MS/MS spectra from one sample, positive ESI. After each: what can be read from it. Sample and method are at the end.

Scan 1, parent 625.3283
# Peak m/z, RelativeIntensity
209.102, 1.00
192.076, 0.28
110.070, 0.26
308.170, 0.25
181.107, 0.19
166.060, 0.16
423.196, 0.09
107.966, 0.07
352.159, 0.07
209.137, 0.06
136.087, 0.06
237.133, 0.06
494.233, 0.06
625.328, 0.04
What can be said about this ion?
[M+H]+ of C27H44N8O9; a weak lead is CCC(C)C(NC(=O)C(CC(=O)O)NC(=O)C(NC(=O)C(C)NC(=O)C(Cc1cnc[nH]1)NC(=O)C(C)N)C(C)C)C(=O)O or something close to it. Likely class: Polypeptides. (p = 0.52). Retention 8.0 min.
Annotated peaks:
110.070 = C5H8N3+
136.087 = C7H10N3+
166.060 = C7H8N3O2+
181.107 = C8H13N4O+
192.076 = C9H10N3O2+
209.102 = C9H13N4O2+
209.137 = C9H21O5+
237.133 = C11H17N4O2+
308.170 = C14H22N5O3+
352.159 = C15H22N5O5+
423.196 = C18H27N6O6+
625.328 = precursor

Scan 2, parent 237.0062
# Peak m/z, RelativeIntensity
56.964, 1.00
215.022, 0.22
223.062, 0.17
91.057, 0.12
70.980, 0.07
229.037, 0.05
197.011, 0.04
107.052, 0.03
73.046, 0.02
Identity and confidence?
Likely calcium adduct ion: CaC9H9O5+. A better scan would help confirm this. (p = 0.78). Retention 8.0 min.

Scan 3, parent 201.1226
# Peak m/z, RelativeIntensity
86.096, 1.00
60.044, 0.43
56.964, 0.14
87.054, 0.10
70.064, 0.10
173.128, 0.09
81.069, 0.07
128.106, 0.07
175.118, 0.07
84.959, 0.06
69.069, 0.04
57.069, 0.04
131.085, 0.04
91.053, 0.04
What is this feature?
Tentative composition C9H17N2O3+. (p = 0.84). Retention 7.9 min.
Candidates, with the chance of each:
CC(C)CC1N=C(O)C(CO)N=C1O as [M+H]+ 0.06
Serylleucine, CC(C)CC(NC(=O)C(N)CO)C(=O)O as [M+H-H2O]+ 0.04
other 0.90
Annotated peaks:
60.044 = C2H6NO+
70.064 = C4H8N+
81.069 = C6H9+
86.096 = C5H12N+
87.054 = C3H7N2O+
128.106 = C7H14NO+ (loss of C2H3NO2)
173.128 = C8H17N2O2+ (loss of CO)

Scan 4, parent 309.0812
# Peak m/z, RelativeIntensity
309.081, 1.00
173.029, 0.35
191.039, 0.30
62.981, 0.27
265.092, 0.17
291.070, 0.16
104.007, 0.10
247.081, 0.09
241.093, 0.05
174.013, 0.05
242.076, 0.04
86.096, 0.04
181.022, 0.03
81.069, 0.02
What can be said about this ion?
Precursor loses H2O to 291.070, CO2 to 265.092. Low-mass fragments fit 86.096 C5H12N+, 81.069 C6H9+. Formula: undetermined. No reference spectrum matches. Retention 8.0 min.

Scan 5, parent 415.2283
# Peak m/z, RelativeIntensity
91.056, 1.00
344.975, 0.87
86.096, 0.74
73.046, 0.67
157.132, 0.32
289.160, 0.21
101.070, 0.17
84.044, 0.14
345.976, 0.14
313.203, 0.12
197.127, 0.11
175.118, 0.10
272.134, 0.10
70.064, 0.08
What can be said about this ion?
Low-mass fragments fit 157.132 C8H17N2O+, 101.070 C4H9N2O+, 86.096 C5H12N+, 84.044 C4H6NO+, 70.064 C4H8N+. Possible markers: 86.096 (leucine or isoleucine immonium). Formula: undetermined. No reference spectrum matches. Retention 7.9 min.

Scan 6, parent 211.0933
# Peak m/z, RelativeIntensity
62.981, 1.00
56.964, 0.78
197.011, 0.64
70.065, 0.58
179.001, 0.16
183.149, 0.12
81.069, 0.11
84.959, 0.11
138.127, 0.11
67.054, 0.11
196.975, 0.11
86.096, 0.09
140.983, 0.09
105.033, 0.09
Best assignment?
Low-mass fragments fit 81.069 C6H9+, 70.065 C4H8N+, 67.054 C5H7+. Possible markers: 70.065 (proline immonium). Formula: undetermined. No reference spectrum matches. Retention 8.0 min.

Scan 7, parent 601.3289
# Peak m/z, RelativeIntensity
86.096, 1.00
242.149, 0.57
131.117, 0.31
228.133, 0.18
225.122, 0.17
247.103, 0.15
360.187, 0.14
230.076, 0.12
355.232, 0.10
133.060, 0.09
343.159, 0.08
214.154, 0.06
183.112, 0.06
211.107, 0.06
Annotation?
Ion C25H45N8O9+, likely [M+H]+ of C25H44N8O9; structure open. Likely class: Polypeptides. A better scan would help confirm this. (p = 0.88). Retention 7.9 min.
Annotated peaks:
86.096 = C5H12N+
131.117 = C6H15N2O+
133.060 = C4H9N2O3+
183.112 = C9H15N2O2+
211.107 = C10H15N2O3+
225.122 = C11H17N2O3+
228.133 = C10H18N3O3+
242.149 = C11H20N3O3+
343.159 = C14H23N4O6+
355.232 = C17H31N4O4+

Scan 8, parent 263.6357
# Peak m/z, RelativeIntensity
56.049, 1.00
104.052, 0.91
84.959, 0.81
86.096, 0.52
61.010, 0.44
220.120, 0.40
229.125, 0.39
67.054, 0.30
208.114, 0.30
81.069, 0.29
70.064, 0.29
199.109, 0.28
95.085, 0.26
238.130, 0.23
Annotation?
Low-mass fragments fit 56.049 C3H6N+. Formula: undetermined. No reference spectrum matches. Retention 7.9 min.

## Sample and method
Organism or sample type: Homo sapiens
Instrument: Orbitrap Fusion Lumos
Material: plasma (NIST RM 8231 suite)
Group: suite 3 material B
Method: C18 HSS T3, positive mode
Extract: cold ethanol protein precipitation
Study: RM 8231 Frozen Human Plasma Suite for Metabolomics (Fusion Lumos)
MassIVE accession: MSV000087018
